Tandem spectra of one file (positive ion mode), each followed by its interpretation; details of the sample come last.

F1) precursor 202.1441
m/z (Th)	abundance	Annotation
116.0710	100	C5H10NO2+ loss of C5H10O
70.0659	86	C4H8N+
72.0816	84	C4H10N+
185.1650	63
183.1128	54
71.0500	53	C4H7O+
100.0762	45	C5H10NO+
111.0444	40	C6H7O2+ loss of C4H13NO
86.0971	40	C5H12N+
101.0602	33	C5H9O2+
114.0917	31	C6H12NO+ loss of C4H8O2
60.0453	30	C2H6NO+
202.1441	25	C10H20NO3+ precursor
55.0552	24	C4H7+
Call: C10H20NO3+; most likely C10H19NO3 as [M+H]+. No structure assigned. Elutes at 555 s.

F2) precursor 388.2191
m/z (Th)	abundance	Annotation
118.0866	100	C5H12NO2+
70.0659	71	C4H8N+
187.1078	46	C8H15N2O3+
252.1456	40
86.0971	33	C5H12N+
270.1927	28	C12H24N5O2+
270.1563	24	C11H20N5O3+
203.1030	19	C8H15N2O4+
147.0765	18	C5H11N2O3+
72.0816	18	C4H10N+
217.1176	15
129.1026	11	C6H13N2O+
130.0499	11	C5H8NO3+
122.9245	9
Call: Ion formula probably C16H30N5O6+. Elutes at 572 s.

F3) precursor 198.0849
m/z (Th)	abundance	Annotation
198.0864	100	C6H13N3NaO3+ precursor
110.0718	75	C5H8N3+ loss of CH5NaO3
152.0819	55
153.0638	53	C5H10N2NaO2+ loss of CH3NO
156.0768	51	C6H10N3O2+ loss of H3NaO
113.9641	49
138.0527	44	C5H9NNaO2+ loss of CH4N2O
160.0606	37
181.0589	31	C6H10N2NaO3+ loss of NH3
69.0707	31	C5H9+
156.0422	24
155.0797	21	C5H12N2NaO2+ loss of HNCO
111.1173	20
96.0452	19	C5H6NO+
Call: [M+Na]+ of C6H13N3O3, probably Citrulline, NC(=O)NCCCC(N)C(=O)O. Class: Carboxylic acids and derivatives. This ion alone may not settle the call. Elutes at 551 s.

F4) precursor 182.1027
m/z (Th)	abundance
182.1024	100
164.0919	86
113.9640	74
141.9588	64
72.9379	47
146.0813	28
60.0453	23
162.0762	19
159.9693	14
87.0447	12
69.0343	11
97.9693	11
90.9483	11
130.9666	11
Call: C6H16NO5+; most likely C6H15NO5 as [M+H]+. No structure assigned. Elutes at 574 s.

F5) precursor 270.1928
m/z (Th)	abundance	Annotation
270.1922	100	C12H24N5O2+ precursor
211.1442	87	C11H19N2O2+ loss of CH5N3
252.1456	73
193.0974	56
70.0659	27	C4H8N+
114.0918	15	C6H12NO+
235.1192	14
253.1706	13
71.0499	12	C4H7O+
179.1542	10	C11H19N2+ loss of CH5N3O2
88.0763	9	C4H10NO+
132.1021	9	C6H14NO2+
212.1475	9
253.1470	8
Call: Ion formula probably C12H24N5O2+. A better scan would help confirm this. Elutes at 564 s.
Possible structures for C12H23N5O2 [M+H]+ (probability): cyclo(L-Leu-Arg), CC(C)CC1NC(=O)C(CCCNC(=N)N)NC1=O 16%; CCC(C)C1NC(=O)C(CCCNC(=N)N)NC1=O (in silico) 4%; other 80%

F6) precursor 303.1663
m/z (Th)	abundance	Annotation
245.1286	100
126.0916	45	C7H12NO+
72.0816	45	C4H10N+
143.1180	44	C7H15N2O+
86.0971	43	C5H12N+
70.0659	42	C4H8N+
133.0609	35	C4H9N2O3+
144.1131	33	C6H14N3O+
116.0709	31	C5H10NO2+
84.0814	26	C5H10N+
203.1023	24	C8H15N2O4+
242.1864	23
287.1506	21
129.1024	21	C6H13N2O+
Call: Ion formula probably C12H23N4O5+. The call may need more than this one scan. Elutes at 556 s.

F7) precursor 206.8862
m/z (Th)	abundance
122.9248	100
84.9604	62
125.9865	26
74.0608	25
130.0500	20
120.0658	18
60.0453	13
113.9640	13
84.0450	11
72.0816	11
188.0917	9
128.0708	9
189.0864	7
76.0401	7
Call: Not annotated. Elutes at 548 s.

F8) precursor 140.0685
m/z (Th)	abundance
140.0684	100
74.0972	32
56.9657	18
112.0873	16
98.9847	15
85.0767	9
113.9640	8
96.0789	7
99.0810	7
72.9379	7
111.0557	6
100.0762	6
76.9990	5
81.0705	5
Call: Ion formula probably C5H11NNaO2+. The call may need more than this one scan. Elutes at 573 s.

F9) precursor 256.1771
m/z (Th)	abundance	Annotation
140.0683	100
123.0555	87	C6H7N2O+
256.1765	56	C11H22N5O2+ precursor
197.1287	40	C10H17N2O2+ loss of CH5N3
70.0659	10	C4H8N+
187.1081	10
239.1510	8	C11H19N4O2+ loss of NH3
124.0590	7
196.1699	6
116.0708	6	C5H10NO2+
165.1386	6	C10H17N2+ loss of CH5N3O2
198.1322	4
212.1031	4
141.1022	4
Call: The ion is C11H22N5O2+. This ion alone may not settle the call. Elutes at 549 s.

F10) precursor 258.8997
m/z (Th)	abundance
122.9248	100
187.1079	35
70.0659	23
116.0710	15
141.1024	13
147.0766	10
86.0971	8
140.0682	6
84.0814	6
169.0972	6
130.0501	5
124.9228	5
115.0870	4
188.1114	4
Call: No annotation. Elutes at 562 s.

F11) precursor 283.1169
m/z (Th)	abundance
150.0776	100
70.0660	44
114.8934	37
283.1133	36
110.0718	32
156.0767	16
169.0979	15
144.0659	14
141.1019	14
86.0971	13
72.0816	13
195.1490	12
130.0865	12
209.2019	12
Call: Fragments with one fitting formula: 156.0767 C6H10N3O2+, 150.0776 C6H8N5+, 144.0659 C6H10NO3+, 130.0865 C6H12NO2+, 110.0718 C5H8N3+, 86.0971 C5H12N+. Possible markers: 110.0718 (histidine immonium). Elutes at 563 s.

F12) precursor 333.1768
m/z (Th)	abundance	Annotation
173.1286	100	C8H17N2O2+
86.0971	53	C5H12N+
70.0659	52	C4H8N+
147.0765	51	C5H11N2O3+
72.0815	40	C4H10N+
130.0501	39	C5H8NO3+
133.0609	35	C4H9N2O3+
152.0569	26
208.0164	18
157.1336	17	C8H17N2O+
159.1129	16	C7H15N2O2+
84.0812	15	C5H10N+
159.0770	14	C6H11N2O3+
175.1196	14	C6H15N4O2+
Call: Ion formula probably C13H25N4O6+. The call may need more than this one scan. Elutes at 566 s.

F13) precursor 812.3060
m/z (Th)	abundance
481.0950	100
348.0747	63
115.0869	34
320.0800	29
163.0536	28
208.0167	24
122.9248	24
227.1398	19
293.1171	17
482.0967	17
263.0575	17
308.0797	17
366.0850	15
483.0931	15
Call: Fragments with one fitting formula: 115.0869 C5H11N2O+. Elutes at 549 s.

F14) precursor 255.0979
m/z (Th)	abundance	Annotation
123.0555	100	C6H7N2O+
197.1287	19
195.1131	15
124.0590	7
133.0497	4	C5H9O4+ from *C1OC(CO)C(O)C1O
165.1387	4
239.1504	4
115.0393	3
194.1289	3
73.0292	2
57.0344	2
85.0291	2
Call: [M]+ of C11H15N2O5, probably Nicotinamide riboside, NC(=O)c1ccc[n+](C2OC(CO)C(O)C2O)c1. Class: Organooxygen compounds. Elutes at 569 s.
Possible structures for C11H15N2O5 [M]+ (probability): Nicotinamide riboside, NC(=O)c1ccc[n+](C2OC(CO)C(O)C2O)c1 84%; NC(=O)c1ccc[n+](C2(CO)OCC(O)C2O)c1 10%; other 6%

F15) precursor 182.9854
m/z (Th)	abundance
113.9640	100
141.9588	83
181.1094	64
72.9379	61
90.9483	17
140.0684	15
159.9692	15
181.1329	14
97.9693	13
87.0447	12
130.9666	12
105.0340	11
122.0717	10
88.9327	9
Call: Likely inorganic or metal-containing ion. Elutes at 555 s.

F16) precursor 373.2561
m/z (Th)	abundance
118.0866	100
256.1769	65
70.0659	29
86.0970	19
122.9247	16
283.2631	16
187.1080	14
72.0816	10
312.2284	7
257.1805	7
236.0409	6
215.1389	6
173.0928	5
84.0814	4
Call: Fragments with one fitting formula: 173.0928 C7H13N2O3+, 118.0866 C5H12NO2+, 86.0970 C5H12N+. Possible markers: 86.0970 (leucine or isoleucine immonium). Ranked ion formulas (unconfirmed): C16H33N6O4+ (63% of fragment height). Elutes at 547 s.

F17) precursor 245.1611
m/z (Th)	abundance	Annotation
245.1612	100	C10H21N4O3+ precursor
147.0765	97	C5H11N2O3+ loss of C5H10N2
72.0816	59	C4H10N+
86.0971	33	C5H12N+
130.0500	32	C5H8NO3+
158.0813	31	C7H12NO3+ loss of C3H9N3
226.1632	22
70.0659	22	C4H8N+
60.0817	19	C3H10N+
115.0870	19	C5H11N2O+
84.0815	16	C5H10N+
203.1506	13	C8H19N4O2+ loss of C2H2O
116.0709	12	C5H10NO2+
157.0972	12	C7H13N2O2+ loss of C3H8N2O
Call: Ion formula probably C10H21N4O3+. A better scan would help confirm this. Elutes at 559 s.

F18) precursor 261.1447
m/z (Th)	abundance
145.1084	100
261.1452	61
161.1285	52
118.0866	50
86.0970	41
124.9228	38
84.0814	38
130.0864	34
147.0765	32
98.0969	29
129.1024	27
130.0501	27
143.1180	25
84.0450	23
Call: Precursor loses C5H8O4 to 129.1024. Fragments with one fitting formula: 161.1285 C7H17N2O2+, 147.0765 C5H11N2O3+, 145.1084 C5H13N4O+, 143.1180 C7H15N2O+, 130.0864 C6H12NO2+, 130.0501 C5H8NO3+, 129.1024 C6H13N2O+, 118.0866 C5H12NO2+, 98.0969 C6H12N+, 86.0970 C5H12N+, 84.0814 C5H10N+, 84.0450 C4H6NO+. Possible markers: 86.0970 (leucine or isoleucine immonium), 84.0814 (lysine or pipecolate immonium), 84.0450 (glutamate or glutamine fragment). Elutes at 565 s.

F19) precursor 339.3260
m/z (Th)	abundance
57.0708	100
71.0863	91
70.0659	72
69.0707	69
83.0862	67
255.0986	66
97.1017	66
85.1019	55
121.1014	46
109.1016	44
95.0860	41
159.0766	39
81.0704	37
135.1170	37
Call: Fragments with one fitting formula: 135.1170 C10H15+, 121.1014 C9H13+, 109.1016 C8H13+, 97.1017 C7H13+, 95.0860 C7H11+, 83.0862 C6H11+, 81.0704 C6H9+. Elutes at 558 s.

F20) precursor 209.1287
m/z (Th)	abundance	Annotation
209.1286	100	C11H17N2O2+ precursor
84.9604	53
87.0447	44	C4H7O2+
123.0919	36	C7H11N2+ loss of C4H6O2
125.9865	23
151.0867	19	C8H11N2O+ loss of C3H6O
124.9227	12
122.9249	7
74.0608	4	C3H8NO+
143.9970	4
60.0452	2	C2H6NO+
124.0957	2
120.0659	2
102.9706	2
Call: Ion formula probably C11H17N2O2+. The call may need more than this one scan. Elutes at 563 s.

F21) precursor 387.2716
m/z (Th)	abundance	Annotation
118.0866	100	C5H12NO2+
270.1929	52	C12H24N5O2+
187.1079	19	C8H15N2O3+
252.1456	18
70.0659	17	C4H8N+
270.1571	16	C11H20N5O3+
86.0971	8	C5H12N+
271.1956	7
72.0816	5	C4H10N+
119.0902	4
211.1447	4
217.1181	4
129.1024	3
236.0411	3
Call: Ion formula probably C17H35N6O4+. Elutes at 550 s.

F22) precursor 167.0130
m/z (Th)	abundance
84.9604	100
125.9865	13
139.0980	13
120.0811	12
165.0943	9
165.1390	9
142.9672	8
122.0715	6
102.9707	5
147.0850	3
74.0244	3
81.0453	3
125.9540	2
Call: Likely inorganic or metal-containing ion. A better scan would help confirm this. Elutes at 552 s.

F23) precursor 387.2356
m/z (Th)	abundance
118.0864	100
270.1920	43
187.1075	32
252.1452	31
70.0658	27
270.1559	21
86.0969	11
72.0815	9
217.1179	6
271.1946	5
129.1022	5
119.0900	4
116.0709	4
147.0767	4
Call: Fragments with one fitting formula: 118.0864 C5H12NO2+, 86.0969 C5H12N+, 72.0815 C4H10N+. Elutes at 558 s.

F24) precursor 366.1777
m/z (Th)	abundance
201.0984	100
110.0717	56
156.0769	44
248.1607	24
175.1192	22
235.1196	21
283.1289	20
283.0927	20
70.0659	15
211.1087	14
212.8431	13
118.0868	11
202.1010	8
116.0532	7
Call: Fragments with one fitting formula: 156.0769 C6H10N3O2+, 118.0868 C5H12NO2+, 110.0717 C5H8N3+. Possible markers: 110.0717 (histidine immonium). Ranked ion formulas (unconfirmed): C16H24N5O5+ (72% of fragment height). Elutes at 560 s.

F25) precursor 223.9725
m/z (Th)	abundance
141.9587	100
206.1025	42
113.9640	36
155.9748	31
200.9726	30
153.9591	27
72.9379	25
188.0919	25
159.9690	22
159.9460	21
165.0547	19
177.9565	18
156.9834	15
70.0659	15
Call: Probably not a sample metabolite as such: iron adduct ion, FeC4H7N3O3Na+. Elutes at 574 s.

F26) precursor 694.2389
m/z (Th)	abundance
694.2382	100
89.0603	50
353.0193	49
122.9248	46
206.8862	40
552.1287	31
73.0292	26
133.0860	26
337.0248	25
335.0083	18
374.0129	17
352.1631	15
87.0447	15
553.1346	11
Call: Fragments with one fitting formula: 133.0860 C6H13O3+, 89.0603 C4H9O2+, 87.0447 C4H7O2+. Possible markers: 133.0860 (polyethylene glycol unit), 89.0603 (polyethylene glycol unit). Elutes at 552 s.

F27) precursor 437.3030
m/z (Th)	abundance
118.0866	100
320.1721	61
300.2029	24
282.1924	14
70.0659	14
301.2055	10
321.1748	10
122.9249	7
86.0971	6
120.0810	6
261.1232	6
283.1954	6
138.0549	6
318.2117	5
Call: Fragments with one fitting formula: 138.0549 C7H8NO2+, 120.0810 C8H10N+, 118.0866 C5H12NO2+, 86.0971 C5H12N+. Elutes at 547 s.

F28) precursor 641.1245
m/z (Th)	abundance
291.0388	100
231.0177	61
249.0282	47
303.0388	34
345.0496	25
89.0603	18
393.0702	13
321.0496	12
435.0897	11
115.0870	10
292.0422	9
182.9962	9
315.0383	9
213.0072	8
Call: Fragments with one fitting formula: 115.0870 C5H11N2O+, 89.0603 C4H9O2+. Possible markers: 89.0603 (polyethylene glycol unit). Elutes at 557 s.

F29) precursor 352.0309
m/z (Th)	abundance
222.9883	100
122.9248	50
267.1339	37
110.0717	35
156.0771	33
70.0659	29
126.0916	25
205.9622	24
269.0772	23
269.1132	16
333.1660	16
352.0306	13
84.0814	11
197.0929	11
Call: Precursor loses C5H7NO3 to 222.9883. Fragments with one fitting formula: 126.0916 C7H12NO+, 110.0717 C5H8N3+, 84.0814 C5H10N+. Possible markers: 110.0717 (histidine immonium). Elutes at 560 s.

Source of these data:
Organism or sample type: Streptomyces nojiriensis
Acquired on: Q Exactive HF
Preparation in this study: Culture extract analysed by LC-MS/MS on a Q Exactive HF; HPLC with UV detection at 310 and 420 nm; molecular networking on GNPS.
Genotype: wild type
Strain: JCM 3382
Material: culture extract
Genome: CP071139
Study: LC-MS/MS analaysis of Streptomyces nojiriensis JCM 3382 for secondary metabolite screening
Tags: Streptomyces nojiriensis JCM 3382, antibiotics, nojirimycin, biosynthetic gene cluster, secondary metabolism, comparative genomics
MassIVE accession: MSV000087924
